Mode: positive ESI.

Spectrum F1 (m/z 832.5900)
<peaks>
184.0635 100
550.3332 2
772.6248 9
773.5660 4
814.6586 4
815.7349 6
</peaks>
Ion formula probably C48H83NO8P+. A better scan would help confirm this. Observed at 18.3 min.

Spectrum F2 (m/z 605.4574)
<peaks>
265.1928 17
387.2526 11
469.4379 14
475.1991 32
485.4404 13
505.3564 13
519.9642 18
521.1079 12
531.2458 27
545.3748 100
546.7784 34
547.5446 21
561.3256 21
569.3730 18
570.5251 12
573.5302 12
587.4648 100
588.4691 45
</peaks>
Ion formula probably C32H65N2O6S+. Another ion of the same compound would help confirm this. Observed at 16.7 min.

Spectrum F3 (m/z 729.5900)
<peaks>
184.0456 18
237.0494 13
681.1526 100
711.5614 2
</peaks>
Ion formula probably C41H82N2O6P+. A better scan would help confirm this. Much of the strong signal is not assigned to this ion. Observed at 18.5 min.

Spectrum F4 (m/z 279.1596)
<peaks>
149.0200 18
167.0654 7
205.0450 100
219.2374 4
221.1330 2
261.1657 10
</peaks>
Composition C16H23O4+; not identified further. A better scan would help confirm this. Much of the strong signal is not assigned to this ion. Observed at 19.8 min.

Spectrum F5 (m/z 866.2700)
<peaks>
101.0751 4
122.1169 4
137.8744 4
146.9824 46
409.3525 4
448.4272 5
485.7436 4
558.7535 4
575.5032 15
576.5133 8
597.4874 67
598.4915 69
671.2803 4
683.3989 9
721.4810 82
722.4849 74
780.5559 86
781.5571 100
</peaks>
Reads as siloxane background ion. A better scan would help confirm this. Observed at 18.7 min.

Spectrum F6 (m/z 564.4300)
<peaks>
97.1013 2
102.9850 21 C3H3O2S+
111.1171 2
120.9957 100 C3H5O3S+
193.0172 20 C6H9O5S+
211.0281 2
</peaks>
C30H62NO6S+; most likely C30H58O6S as [M+NH4]+. No structure assigned. Observed at 16.6 min.
Chance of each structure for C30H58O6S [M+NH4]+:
- 0.46 Propanoic acid, 3,3'-sulfonylbis-, didodecyl ester, CCCCCCCCCCCCOC(=O)CCS(=O)(=O)CCC(=O)OCCCCCCCCCCCC
- 0.54 none of these

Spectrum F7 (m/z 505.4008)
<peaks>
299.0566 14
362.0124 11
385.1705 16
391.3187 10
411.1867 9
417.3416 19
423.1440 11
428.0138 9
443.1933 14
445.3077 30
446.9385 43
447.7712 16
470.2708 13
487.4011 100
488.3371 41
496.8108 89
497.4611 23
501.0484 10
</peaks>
Ion formula probably C30H53N2O4+. A better scan would help confirm this. Observed at 16.7 min.

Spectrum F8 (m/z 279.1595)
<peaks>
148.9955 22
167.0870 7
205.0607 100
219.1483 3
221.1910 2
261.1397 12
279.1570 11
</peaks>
Composition C16H23O4+; not identified further. A better scan would help confirm this. Much of the strong signal is not assigned to this ion. Observed at 19.3 min.

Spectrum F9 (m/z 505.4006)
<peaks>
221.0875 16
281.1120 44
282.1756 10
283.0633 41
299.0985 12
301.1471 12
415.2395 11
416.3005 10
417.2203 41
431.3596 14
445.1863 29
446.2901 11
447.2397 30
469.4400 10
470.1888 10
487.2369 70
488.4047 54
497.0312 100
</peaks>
Ion formula probably C30H53N2O4+. A better scan would help confirm this. Observed at 18.6 min.

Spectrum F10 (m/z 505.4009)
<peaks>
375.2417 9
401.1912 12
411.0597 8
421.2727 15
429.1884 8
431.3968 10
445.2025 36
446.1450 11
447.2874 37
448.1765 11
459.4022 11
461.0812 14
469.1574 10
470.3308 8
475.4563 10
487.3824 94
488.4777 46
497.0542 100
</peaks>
Ion formula probably C30H53N2O4+. A better scan would help confirm this. Observed at 17.2 min.

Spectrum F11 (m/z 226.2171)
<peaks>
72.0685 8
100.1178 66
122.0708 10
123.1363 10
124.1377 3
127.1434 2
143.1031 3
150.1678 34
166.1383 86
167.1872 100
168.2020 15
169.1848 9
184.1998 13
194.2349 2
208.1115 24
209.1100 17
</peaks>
Ion formula probably C14H28NO+. A better scan would help confirm this. Observed at 19.7 min.

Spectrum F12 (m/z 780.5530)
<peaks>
95.0857 2
146.9824 100 C2H5NaO4P+
263.2382 2
441.2399 2
465.2393 7 C23H39NaO6P+
575.5059 52
597.4880 94
598.4971 2
721.4811 22 C39H71NaO8P+ (loss of C3H9N)
780.5554 7 C42H80NNaO8P+ (precursor)
</peaks>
C42H80NNaO8P+; most likely C42H80NO8P as [M+Na]+. No structure assigned. Observed at 18.7 min.

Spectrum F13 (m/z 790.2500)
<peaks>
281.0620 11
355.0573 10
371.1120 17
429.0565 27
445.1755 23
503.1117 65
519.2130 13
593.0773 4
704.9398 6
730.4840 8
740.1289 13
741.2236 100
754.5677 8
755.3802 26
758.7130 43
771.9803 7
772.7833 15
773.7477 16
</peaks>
Reads as siloxane background ion. A better scan would help confirm this. Observed at 17.1 min.

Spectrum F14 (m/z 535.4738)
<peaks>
93.0699 5 C7H9+
95.0857 27 C7H11+
97.1013 15 C7H13+
107.0857 7 C8H11+
109.1015 30 C8H13+
111.0807 2 C7H11O+
111.1171 8 C8H15+
121.1015 22 C9H13+
123.1172 12 C9H15+
135.1174 18 C10H15+
137.1333 5 C10H17+
149.1331 7 C11H17+
153.1280 2 C10H17O+
191.1801 12 C14H23+
209.1907 20 C14H25O+
235.2425 2 C17H31+
253.2534 10 C17H33O+
535.4742 100 C34H63O4+ (precursor)
</peaks>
Ion formula probably C34H63O4+. Observed at 17.8 min.

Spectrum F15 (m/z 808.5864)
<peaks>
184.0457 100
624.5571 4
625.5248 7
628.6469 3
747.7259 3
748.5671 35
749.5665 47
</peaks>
Ion formula probably C46H83NO8P+. A better scan would help confirm this. Observed at 19.3 min.

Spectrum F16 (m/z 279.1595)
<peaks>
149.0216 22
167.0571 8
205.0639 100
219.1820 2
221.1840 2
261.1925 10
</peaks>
Ion formula probably C16H23O4+. A better scan would help confirm this. Much of the strong signal is not assigned to this ion. Observed at 18.6 min.

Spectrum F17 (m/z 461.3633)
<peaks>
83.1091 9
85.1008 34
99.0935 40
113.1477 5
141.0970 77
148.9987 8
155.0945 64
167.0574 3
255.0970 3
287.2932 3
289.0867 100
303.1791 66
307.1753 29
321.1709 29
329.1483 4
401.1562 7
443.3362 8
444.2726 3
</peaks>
Ion formula probably C29H49O4+. A better scan would help confirm this. Much of the strong signal is not assigned to this ion. Observed at 19.2 min.

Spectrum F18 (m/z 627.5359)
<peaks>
91.0543 16 C7H7+
93.0700 10 C7H9+
95.0857 26 C7H11+
97.1013 8 C7H13+
105.0702 13 C8H9+
107.0858 7 C8H11+
109.1015 16 C8H13+
117.0703 7 C9H9+
119.0860 21 C9H11+
121.1016 8 C9H13+
123.1173 9 C9H15+
131.0861 7 C10H11+
133.1017 17 C10H13+
147.1176 7 C11H15+
203.1804 19 C15H23+
341.3063 100 C21H41O3+
395.3173 10 C24H43O4+
627.5375 40 C41H71O4+ (precursor)
</peaks>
Ion formula probably C41H71O4+. Observed at 16.7 min.

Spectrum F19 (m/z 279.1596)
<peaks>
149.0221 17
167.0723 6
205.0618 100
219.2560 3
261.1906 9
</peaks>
Composition C16H23O4+; not identified further. A better scan would help confirm this. Much of the strong signal is not assigned to this ion. Observed at 18.2 min.

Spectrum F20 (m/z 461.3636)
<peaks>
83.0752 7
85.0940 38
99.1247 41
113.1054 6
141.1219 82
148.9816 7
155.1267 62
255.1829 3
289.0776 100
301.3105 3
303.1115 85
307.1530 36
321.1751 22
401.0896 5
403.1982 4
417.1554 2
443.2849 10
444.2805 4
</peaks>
Ion formula probably C29H49O4+. A better scan would help confirm this. Much of the strong signal is not assigned to this ion. Observed at 19.6 min.

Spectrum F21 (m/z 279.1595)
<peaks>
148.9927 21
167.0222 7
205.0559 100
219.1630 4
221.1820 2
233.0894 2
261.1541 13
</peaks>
Composition C16H23O4+; not identified further. A better scan would help confirm this. Much of the strong signal is not assigned to this ion. Observed at 17.2 min.

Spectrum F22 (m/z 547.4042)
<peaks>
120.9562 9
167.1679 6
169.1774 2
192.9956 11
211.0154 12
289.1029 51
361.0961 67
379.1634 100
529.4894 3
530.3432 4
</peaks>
Ion formula probably C30H59O6S+. A better scan would help confirm this. Much of the strong signal is not assigned to this ion. Observed at 16.7 min.

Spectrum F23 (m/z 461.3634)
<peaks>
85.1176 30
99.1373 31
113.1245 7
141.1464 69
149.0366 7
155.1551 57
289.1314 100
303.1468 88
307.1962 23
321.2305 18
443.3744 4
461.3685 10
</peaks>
Composition C29H49O4+; not identified further. A better scan would help confirm this. Much of the strong signal is not assigned to this ion. Observed at 16.6 min.

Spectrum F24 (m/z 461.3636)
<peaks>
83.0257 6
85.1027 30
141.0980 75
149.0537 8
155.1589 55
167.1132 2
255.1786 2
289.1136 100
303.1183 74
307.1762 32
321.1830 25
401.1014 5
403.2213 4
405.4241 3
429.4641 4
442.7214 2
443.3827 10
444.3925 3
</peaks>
Composition C29H49O4+; not identified further. A better scan would help confirm this. Much of the strong signal is not assigned to this ion. Observed at 17.9 min.

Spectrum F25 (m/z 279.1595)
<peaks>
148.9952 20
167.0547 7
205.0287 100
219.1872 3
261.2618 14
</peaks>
Composition C16H23O4+; not identified further. A better scan would help confirm this. Much of the strong signal is not assigned to this ion. Observed at 16.7 min.

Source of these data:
Mass spectrometer: LTQ Velos ETD
Method: LC-MS/MS lipidomics, positive mode
Run type: pooled QC
Title: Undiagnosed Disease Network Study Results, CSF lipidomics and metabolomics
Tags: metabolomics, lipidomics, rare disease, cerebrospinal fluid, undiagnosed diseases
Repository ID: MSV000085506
